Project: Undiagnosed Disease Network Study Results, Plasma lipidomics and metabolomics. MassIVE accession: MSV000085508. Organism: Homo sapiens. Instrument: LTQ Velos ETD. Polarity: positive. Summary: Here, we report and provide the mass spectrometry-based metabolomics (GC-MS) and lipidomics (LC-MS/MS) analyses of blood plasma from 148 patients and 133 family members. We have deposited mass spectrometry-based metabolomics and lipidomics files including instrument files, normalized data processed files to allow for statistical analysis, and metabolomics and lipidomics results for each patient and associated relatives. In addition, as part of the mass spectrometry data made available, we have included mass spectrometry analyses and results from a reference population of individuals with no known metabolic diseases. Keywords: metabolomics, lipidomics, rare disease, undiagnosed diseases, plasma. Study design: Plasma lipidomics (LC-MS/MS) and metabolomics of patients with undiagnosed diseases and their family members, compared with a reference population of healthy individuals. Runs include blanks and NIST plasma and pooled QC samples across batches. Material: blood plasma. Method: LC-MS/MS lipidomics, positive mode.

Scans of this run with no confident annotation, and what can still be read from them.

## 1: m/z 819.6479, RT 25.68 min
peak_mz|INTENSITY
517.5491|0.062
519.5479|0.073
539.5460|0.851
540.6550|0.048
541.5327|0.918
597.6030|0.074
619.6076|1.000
Ion formula C51H88NaO6+; adduct and structure open. A better scan would help confirm this.

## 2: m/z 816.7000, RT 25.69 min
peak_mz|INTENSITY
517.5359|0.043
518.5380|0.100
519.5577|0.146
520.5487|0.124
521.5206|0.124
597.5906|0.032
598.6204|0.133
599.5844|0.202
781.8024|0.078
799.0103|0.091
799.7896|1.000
Best ion formula, uncertain: C51H92NO6+. What was isolated is the M+2 isotope of that ion.

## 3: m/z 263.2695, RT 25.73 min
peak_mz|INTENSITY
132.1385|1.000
Best ion formula, uncertain: C14H35N2O2+.
Peak formulas, by exact mass: 132.1385 C7H18NO+ (loss of C7H17NO)

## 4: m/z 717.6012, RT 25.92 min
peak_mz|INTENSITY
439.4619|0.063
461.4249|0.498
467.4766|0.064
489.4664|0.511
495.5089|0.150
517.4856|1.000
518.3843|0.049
Likely formula C43H82O6 ([M+Na]+, ion C43H82NaO6+). Likely class: Glycerolipids. A better scan would help confirm this.
Peak formulas, by exact mass: 517.4856 C31H65O5+

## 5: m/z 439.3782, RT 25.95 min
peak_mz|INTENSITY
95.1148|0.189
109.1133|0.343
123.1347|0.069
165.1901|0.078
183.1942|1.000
Best ion formula, uncertain: C27H51O4+. A better scan would help confirm this.

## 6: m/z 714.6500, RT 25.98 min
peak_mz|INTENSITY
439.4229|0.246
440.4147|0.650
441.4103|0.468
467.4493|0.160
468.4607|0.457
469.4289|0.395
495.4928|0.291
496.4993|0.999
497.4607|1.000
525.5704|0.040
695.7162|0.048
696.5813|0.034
Formula candidates: C45H84N3O3+ (score 0.36, explains 77%). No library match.

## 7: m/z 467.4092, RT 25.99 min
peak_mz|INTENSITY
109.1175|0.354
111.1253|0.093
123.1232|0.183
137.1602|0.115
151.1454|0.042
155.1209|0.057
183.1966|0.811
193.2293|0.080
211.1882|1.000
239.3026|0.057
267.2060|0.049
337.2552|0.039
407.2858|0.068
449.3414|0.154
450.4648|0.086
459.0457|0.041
Best ion formula, uncertain: C29H55O4+. A better scan would help confirm this.

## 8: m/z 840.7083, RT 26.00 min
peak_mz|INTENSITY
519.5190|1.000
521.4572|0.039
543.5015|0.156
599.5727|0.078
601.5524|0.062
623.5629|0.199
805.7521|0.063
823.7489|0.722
Best ion formula, uncertain: C53H94NO6+.
